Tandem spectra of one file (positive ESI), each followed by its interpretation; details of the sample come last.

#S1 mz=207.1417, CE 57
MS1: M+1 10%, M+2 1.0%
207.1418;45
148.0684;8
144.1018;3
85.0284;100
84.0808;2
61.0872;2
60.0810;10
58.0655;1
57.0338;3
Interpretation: Tentative formulas, best first: C10H23O2S+, score 0.19. Eluted at 426 s.

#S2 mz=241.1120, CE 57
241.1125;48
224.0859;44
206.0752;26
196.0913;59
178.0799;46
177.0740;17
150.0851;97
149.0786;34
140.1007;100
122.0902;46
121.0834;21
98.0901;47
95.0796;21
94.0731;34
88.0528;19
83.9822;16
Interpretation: Neutral losses: NH3 to 224.0859, H2O + NH3 to 206.0752, CH3NO to 196.0913. Eluted at 428 s.

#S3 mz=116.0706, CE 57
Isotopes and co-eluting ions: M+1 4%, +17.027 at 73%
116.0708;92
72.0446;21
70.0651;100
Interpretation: Likely formula C5H9NO2 ([M+H]+, ion C5H10NO2+). A better scan would help confirm this. Estimated probability 0.71. Eluted at 429 s.
Possible structures for C5H9NO2 [M+H]+ (probability): Proline, O=C(O)C1CCCN1 (31%) | not listed (69%)
Peaks: 70.0651 C4H8N+ loss of CH2O2 | 72.0446 C3H6NO+ loss of C2H4O | 116.0708 C5H10NO2+ precursor

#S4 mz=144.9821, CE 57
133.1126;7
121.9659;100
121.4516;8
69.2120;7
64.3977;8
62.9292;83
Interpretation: Likely inorganic or metal-containing ion. A better scan would help confirm this. Estimated probability 0.78. Eluted at 429 s.

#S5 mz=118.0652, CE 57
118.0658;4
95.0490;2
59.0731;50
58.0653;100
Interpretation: Composition C8H8N+; not identified further. The spectrum may be mixed. Eluted at 429 s.

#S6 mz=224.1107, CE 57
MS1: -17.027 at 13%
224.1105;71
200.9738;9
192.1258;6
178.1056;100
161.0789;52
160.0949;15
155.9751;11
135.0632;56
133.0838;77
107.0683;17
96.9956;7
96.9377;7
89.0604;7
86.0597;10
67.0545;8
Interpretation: Neutral losses: CH2O2 to 178.1056, CH2O2 + H2O to 160.0949. Low-mass fragments fit 86.0597 C4H8NO+, 67.0545 C5H7+. Eluted at 430 s.

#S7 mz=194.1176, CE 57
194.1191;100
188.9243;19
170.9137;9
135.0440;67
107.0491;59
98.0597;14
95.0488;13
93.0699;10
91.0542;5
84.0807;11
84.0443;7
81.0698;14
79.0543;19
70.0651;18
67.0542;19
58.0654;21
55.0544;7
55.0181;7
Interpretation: Neutral losses: C3H9N to 135.0440. Low-mass fragments fit 107.0491 C7H7O+, 98.0597 C5H8NO+, 95.0488 C6H7O+, 93.0699 C7H9+, 91.0542 C7H7+, 84.0807 C5H10N+, 84.0443 C4H6NO+, 81.0698 C6H9+, 79.0543 C6H7+, 70.0651 C4H8N+, 67.0542 C5H7+, 58.0654 C3H8N+, 55.0544 C4H7+, 55.0181 C3H3O+. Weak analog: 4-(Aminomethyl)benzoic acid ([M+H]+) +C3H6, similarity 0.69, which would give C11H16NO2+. The spectrum may be mixed. Eluted at 431 s.

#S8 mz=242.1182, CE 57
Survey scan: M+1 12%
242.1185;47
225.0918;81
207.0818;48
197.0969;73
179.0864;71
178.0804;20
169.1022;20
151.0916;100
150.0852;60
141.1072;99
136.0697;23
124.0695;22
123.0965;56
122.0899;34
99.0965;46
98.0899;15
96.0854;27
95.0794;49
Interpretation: Neutral losses: NH3 to 225.0918, H2O + NH3 to 207.0818, CH3NO to 197.0969. Eluted at 431 s.

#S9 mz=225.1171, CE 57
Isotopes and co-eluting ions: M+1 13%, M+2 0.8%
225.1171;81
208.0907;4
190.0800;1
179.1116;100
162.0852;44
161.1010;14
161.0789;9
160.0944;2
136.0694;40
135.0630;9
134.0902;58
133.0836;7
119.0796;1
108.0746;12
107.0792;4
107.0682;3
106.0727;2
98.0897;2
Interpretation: Neutral losses: CH2O2 to 179.1116, CH2O2 + H2O to 161.1010. Eluted at 432 s.

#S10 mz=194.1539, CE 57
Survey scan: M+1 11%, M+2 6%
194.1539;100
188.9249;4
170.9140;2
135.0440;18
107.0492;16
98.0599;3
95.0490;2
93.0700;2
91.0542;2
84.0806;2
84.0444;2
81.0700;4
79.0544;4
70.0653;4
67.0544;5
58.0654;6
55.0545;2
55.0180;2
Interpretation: Likely formula C12H19NO ([M+H]+, ion C12H20NO+). Estimated probability 0.74. Eluted at 433 s.
Possible structures for C12H19NO [M+H]+ (probability): 1-azatricyclo[7.3.1.05,13]tridecan-2-one, O=C1CCC2CCCC3CCCN1C32 (17%) | not listed (83%)
Peaks: 55.0180 C3H3O+ loss of C9H17N | 55.0545 C4H7+ loss of C8H13NO | 58.0654 C3H8N+ loss of C9H12O | 67.0544 C5H7+ loss of C7H13NO | 70.0653 C4H8N+ loss of C8H12O | 79.0544 C6H7+ loss of C6H13NO | 81.0700 C6H9+ loss of C6H11NO | 84.0444 C4H6NO+ loss of C8H14 | 84.0806 C5H10N+ loss of C7H10O | 91.0542 C7H7+ loss of C5H13NO | 93.0700 C7H9+ loss of C5H11NO | 95.0490 C6H7O+ loss of C6H13N | 98.0599 C5H8NO+ loss of C7H12 | 107.0492 C7H7O+ loss of C5H13N | 194.1539 C12H20NO+ precursor

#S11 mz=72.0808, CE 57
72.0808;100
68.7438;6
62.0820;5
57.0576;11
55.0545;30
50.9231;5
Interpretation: Composition C4H10N+; not identified further. May be an in-source fragment. Estimated probability 1.00. The spectrum may be mixed. Eluted at 434 s.
Peaks: 55.0545 C4H7+ loss of NH3 | 72.0808 C4H10N+ precursor

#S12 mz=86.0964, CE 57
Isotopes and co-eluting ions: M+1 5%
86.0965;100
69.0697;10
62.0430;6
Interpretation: Composition C5H12N+; not identified further. A better scan would help confirm this. Estimated probability 0.98. Eluted at 437 s.
Peaks: 69.0697 C5H9+ loss of NH3 | 86.0965 C5H12N+ precursor

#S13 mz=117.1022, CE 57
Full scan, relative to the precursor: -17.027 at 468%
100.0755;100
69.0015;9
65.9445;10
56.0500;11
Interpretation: Likely formula C5H12N2O ([M+H]+, ion C5H13N2O+). Estimated probability 0.73. Eluted at 439 s.
Possible structures for C5H12N2O [M+H]+ (probability): 5-Aminopentanamide, NCCCCC(N)=O (12%) | not listed (88%)
Peaks: 56.0500 C3H6N+ loss of C2H7NO | 100.0755 C5H10NO+ loss of NH3

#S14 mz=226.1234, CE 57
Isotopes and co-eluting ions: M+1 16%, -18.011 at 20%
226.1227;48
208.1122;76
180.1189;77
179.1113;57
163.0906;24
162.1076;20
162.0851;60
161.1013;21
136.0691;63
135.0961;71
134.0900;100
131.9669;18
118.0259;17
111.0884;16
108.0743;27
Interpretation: Neutral losses: H2O to 208.1122, CH2O2 to 180.1189, CH2O2 + H2O to 162.1076. Eluted at 444 s.

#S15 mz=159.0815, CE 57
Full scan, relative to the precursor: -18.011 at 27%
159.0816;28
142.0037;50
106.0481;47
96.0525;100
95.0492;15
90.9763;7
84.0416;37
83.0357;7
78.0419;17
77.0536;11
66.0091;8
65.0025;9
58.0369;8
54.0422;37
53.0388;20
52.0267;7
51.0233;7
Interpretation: Low-mass fragments fit 53.0388 C4H5+, 51.0233 C4H3+. Eluted at 445 s.

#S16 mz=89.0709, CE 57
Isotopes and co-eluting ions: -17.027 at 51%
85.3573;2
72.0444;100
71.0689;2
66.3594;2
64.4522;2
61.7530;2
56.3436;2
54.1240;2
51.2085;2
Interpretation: Likely formula C3H8N2O ([M+H]+, ion C3H9N2O+). Estimated probability 0.98. Eluted at 446 s.
Possible structures for C3H8N2O [M+H]+ (probability): 1,1-Dimethylurea, CN(C)C(N)=O (10%) | beta-alaninamide, NCCC(N)=O (10%) | Propionohydrazide, CCC(=O)NN (4%) | not listed (76%)
Peaks: 72.0444 C3H6NO+ loss of NH3

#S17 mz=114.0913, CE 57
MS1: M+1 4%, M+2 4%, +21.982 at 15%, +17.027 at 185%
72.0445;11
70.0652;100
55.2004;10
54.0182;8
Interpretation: Likely formula C6H11NO ([M+H]+, ion C6H12NO+). Estimated probability 0.77. Eluted at 449 s.
Possible structures for C6H11NO [M+H]+ (probability): 2,4,5-trimethyl-2,5-dihydro-1,3-oxazole, CC1=NC(C)OC1C (11%) | not listed (89%)
Peaks: 70.0652 C4H8N+ loss of C2H4O | 72.0445 C3H6NO+ loss of C3H6

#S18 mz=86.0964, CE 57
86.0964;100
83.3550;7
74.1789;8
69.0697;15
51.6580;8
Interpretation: Composition C5H12N+; not identified further. A better scan would help confirm this. Eluted at 450 s.

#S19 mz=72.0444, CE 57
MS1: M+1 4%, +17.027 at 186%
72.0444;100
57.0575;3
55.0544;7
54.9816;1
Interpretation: Tentative composition C3H6NO+. Eluted at 451 s.

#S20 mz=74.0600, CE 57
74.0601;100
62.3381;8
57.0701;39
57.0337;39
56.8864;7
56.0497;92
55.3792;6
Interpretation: Tentatively Aminoacetone, CC(=O)CN (C3H7NO, [M+H]+). Estimated probability 0.51. The spectrum may be mixed. Eluted at 451 s.
Possible structures for C3H7NO [M+H]+ (probability): Aminoacetone, CC(=O)CN (51%) | not listed (49%)
Peaks: 56.0497 C3H6N+ loss of H2O | 57.0337 C3H5O+ loss of NH3 | 74.0601 C3H8NO+ precursor

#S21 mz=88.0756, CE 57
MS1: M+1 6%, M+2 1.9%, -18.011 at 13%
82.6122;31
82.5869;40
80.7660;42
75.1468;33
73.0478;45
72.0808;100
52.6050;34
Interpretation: Composition C4H10NO+; not identified further. Much of the strong signal is not assigned to this ion. Eluted at 451 s.

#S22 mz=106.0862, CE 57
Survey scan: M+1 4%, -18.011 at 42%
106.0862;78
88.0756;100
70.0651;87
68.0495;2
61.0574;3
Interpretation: [M+H]+ of C4H11NO2; probably Diethanolamine, OCCNCCO or a near isomer. Class: Organonitrogen compounds. Estimated probability 0.82. Eluted at 452 s.
Possible structures for C4H11NO2 [M+H]+ (probability): Diethanolamine, OCCNCCO (43%) | not listed (57%)
Peaks: 70.0651 C4H8N+ loss of 2 H2O | 88.0756 C4H10NO+ loss of H2O | 106.0862 C4H12NO2+ precursor

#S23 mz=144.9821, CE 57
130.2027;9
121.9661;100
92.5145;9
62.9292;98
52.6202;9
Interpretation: Likely inorganic or metal-containing ion. Estimated probability 0.80. Eluted at 452 s.

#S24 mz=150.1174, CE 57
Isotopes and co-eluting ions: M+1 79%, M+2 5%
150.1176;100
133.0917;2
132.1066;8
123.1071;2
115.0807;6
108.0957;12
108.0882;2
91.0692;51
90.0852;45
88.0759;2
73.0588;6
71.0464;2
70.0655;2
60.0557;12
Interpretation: Neutral losses: H2O to 132.1066, H2O + NH3 to 115.0807. Eluted at 453 s.

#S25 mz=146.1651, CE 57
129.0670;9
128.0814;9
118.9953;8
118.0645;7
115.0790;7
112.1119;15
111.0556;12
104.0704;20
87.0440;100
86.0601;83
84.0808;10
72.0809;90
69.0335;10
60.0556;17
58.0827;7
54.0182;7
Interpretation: Composition C7H20N3+; not identified further. Much of the strong signal is not assigned to this ion. The spectrum may be mixed. Eluted at 453 s.

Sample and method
Instrument: Thermo Q Exactive HF hybrid Orbitrap
Study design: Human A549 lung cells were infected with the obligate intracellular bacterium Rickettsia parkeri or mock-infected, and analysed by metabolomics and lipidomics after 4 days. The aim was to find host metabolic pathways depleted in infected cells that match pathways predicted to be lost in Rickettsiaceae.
Sample metadata: run type: blank
Data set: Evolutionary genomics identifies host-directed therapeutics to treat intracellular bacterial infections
